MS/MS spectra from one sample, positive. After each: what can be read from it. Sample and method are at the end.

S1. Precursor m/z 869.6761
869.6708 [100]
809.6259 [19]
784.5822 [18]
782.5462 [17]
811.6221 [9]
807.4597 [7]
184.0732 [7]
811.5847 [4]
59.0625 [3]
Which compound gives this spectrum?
Ion formula probably C49H94N2O8P+. This ion alone may not settle the call. RT 474 s.
Assigned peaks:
  869.6708 precursor
  811.6221 C47H88O8P+ (C2H6N2 lost)
  809.6259 C47H88NO7P+•
  784.5822 C44H83NO8P+ (C5H11N lost)
  184.0732 C5H15NO4P+

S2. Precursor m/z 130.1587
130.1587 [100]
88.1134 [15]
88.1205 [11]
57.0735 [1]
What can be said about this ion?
The ion is C8H20N+. RT 478 s.

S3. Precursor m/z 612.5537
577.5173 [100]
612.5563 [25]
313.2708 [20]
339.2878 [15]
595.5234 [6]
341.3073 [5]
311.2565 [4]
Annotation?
Ion C37H74NO5+, likely [M+NH4]+ of C37H70O5; structure open. Likely class: Glycerolipids. A better scan would help confirm this. RT 481 s.
Assigned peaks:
  612.5563 precursor
  577.5173 C37H69O4+ (H2O + NH3 lost)

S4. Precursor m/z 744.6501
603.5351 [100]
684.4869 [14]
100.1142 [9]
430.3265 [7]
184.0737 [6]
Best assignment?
Ranked ion formulas (unconfirmed): C47H86NO5+ 0.24. RT 487 s.

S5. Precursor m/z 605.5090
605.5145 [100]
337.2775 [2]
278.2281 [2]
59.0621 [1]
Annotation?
The ion is C36H70NaO5+. This ion alone may not settle the call. RT 490 s.

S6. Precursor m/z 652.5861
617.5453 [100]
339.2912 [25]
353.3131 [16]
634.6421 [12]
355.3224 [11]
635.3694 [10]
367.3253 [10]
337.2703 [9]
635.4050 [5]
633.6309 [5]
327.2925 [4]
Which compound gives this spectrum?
The ion is C40H78NO5+. A better scan would help confirm this. RT 497 s.

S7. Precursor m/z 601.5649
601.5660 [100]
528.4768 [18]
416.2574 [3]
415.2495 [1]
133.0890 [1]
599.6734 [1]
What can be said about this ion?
Ranked ion formulas (unconfirmed): C39H73N2O2+ 0.22. RT 499 s.

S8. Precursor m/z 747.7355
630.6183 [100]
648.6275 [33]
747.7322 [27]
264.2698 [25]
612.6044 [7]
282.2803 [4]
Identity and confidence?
Tentatively the lipid Cer 48:3;O2 (C48H91NO3, [M+NH4]+). RT 505 s.
Assigned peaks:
  747.7322 precursor
  648.6275 C42H82NO3+ (C6H13N lost)
  630.6183 C42H80NO2+
  282.2803 C18H36NO+
  264.2698 C18H34N+

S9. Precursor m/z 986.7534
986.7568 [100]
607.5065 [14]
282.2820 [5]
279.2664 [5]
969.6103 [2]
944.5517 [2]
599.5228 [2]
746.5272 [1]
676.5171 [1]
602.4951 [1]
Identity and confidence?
Ion formula probably C57H106NNaO8P+. RT 508 s.
Ranked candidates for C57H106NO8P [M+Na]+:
  CCCCCCC=CC=CCCCCCCCC(=O)OC(COC=CCCCCCCC=CCCCCCCCC)COP(=O)(O)OCCNC(=O)CCCCCCCCCCCCCCC, p=0.11
  CCCCCCC=CC=CCCCCCCCC(=O)OC(COC=CCCCCCCCCC=CCCCCCC)COP(=O)(O)OCCNC(=O)CCCCCCCCCCCCCCC, p=0.04
  CCCCC=CCCCCCCCCCCC=COCC(COP(=O)(O)OCCNC(=O)CCCCCCCCCCCCCCC)OC(=O)CCCCCCCC=CC=CCCCCCC, p=0.04
  other, p=0.81
Assigned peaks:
  986.7568 precursor
  279.2664 C17H36NaO+

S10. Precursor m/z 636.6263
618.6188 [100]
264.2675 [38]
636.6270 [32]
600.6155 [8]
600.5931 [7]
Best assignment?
Tentatively the lipid Cer 41:1;O2 (C41H81NO3, [M+H]+). RT 515 s.
Assigned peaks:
  636.6270 precursor
  618.6188 C41H80NO2+ (H2O lost)
  264.2675 C18H34N+

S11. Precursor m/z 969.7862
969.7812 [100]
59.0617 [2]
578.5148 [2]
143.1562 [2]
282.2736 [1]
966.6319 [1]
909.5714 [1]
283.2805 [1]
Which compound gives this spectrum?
Ion formula probably C59H105N2O8+. This ion alone may not settle the call. RT 527 s.

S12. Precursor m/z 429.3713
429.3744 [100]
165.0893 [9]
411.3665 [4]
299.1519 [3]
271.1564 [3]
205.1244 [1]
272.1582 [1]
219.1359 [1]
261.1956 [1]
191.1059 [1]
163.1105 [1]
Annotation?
Ion formula probably C29H49O2+. RT 530 s.

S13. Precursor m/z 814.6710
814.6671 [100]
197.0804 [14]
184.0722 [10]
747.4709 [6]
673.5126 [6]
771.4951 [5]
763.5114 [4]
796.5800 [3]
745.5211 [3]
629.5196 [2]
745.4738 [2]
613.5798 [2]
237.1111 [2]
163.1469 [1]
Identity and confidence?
Ion formula probably C47H93NO7P+. A better scan would help confirm this. RT 544 s.

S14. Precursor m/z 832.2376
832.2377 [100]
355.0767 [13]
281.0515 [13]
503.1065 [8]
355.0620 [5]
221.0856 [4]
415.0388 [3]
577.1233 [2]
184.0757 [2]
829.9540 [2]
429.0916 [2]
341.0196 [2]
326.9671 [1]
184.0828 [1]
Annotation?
Reads as siloxane background ion. RT 544 s.

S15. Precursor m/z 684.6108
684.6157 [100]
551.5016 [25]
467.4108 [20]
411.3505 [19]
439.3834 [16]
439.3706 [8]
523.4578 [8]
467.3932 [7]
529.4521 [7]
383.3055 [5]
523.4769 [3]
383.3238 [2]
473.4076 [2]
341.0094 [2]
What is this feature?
The ion is C41H82NO6+. RT 548 s.

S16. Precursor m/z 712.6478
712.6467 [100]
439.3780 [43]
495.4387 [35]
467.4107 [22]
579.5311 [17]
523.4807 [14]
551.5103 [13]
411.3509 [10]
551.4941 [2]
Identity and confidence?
Ion formula probably C43H86NO6+. RT 569 s.
Assigned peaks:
  712.6467 precursor
  495.4387 C31H59O4+
  467.4107 C29H55O4+
  439.3780 C27H51O4+

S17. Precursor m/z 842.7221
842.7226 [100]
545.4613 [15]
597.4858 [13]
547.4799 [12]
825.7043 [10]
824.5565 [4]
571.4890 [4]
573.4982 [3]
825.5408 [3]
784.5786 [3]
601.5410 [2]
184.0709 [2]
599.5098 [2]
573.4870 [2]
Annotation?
The ion is C53H96NO6+. RT 585 s.

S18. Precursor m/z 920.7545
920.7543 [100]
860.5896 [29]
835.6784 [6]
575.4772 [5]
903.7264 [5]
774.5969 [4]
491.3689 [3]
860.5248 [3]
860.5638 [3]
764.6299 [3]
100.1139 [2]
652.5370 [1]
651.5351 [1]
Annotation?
Ion formula probably C59H100NO6+. The selected precursor is its M+2 isotope peak. RT 585 s.

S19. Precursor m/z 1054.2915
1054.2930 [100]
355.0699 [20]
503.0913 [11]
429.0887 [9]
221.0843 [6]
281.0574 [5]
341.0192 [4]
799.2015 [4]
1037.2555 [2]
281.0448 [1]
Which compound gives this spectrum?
Reads as siloxane background ion. RT 596 s.

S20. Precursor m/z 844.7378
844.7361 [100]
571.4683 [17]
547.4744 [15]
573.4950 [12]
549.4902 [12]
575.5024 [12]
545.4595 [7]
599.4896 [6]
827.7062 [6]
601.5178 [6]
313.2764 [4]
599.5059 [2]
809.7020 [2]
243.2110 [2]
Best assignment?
The ion is C53H98NO6+. RT 600 s.
Assigned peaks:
  844.7361 precursor
  809.7020 C53H93O5+ (H2O + NH3 lost)
  601.5178 C39H69O4+
  599.5059 C39H67O4+
  599.4896 C38H65NO4+•
  575.5024 C37H67O4+
  549.4902 C35H65O4+
  547.4744 C35H63O4+
  545.4595 C35H61O4+
  313.2764 C22H35N+•
  243.2110 C18H27+

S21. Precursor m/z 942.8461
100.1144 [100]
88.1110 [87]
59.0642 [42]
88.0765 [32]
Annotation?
Ion formula probably C60H112NO6+. RT 616 s.

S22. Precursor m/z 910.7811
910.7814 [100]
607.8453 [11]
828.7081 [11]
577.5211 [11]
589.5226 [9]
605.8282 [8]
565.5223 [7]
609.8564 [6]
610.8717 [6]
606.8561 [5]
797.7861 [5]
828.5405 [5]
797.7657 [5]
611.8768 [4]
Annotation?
Ion formula probably C58H104NO6+. RT 618 s.

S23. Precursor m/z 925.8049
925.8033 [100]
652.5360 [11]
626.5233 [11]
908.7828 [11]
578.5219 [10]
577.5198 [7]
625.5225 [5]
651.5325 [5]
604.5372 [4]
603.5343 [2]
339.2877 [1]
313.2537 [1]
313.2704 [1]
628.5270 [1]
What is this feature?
The ion is C59H106NO6+. The selected precursor is its M+1 isotope peak. RT 622 s.

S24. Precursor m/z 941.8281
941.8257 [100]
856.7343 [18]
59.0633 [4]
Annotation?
Ion formula probably C59H109N2O6+. This ion alone may not settle the call. RT 628 s.

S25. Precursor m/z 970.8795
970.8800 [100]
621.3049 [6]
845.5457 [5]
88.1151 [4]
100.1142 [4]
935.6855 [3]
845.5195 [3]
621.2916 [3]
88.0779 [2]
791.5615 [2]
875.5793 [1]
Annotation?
Ion formula probably C62H116NO6+. RT 629 s.

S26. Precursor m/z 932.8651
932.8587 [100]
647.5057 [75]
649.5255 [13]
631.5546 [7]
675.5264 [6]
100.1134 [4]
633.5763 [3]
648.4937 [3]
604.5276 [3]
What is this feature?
Ion formula probably C59H114NO6+. RT 637 s.

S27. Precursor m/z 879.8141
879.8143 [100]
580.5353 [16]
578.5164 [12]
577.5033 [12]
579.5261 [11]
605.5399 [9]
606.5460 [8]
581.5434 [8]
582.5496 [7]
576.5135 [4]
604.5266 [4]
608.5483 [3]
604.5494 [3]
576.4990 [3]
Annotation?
Ion formula probably C55H108NO6+. The selected precursor is its M+1 isotope peak. RT 638 s.

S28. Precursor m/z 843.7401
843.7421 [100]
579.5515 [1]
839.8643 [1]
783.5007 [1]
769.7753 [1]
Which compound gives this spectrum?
The ion is C52H100NaO6+. This ion alone may not settle the call. RT 641 s.

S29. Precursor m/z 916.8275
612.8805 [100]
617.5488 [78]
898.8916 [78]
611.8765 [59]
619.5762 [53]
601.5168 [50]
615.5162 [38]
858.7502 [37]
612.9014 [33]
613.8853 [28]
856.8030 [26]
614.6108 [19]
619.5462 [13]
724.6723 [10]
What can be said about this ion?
Ion formula probably C58H110NO6+. RT 647 s.

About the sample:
Method: positive mode
Run type: pooled QC
Data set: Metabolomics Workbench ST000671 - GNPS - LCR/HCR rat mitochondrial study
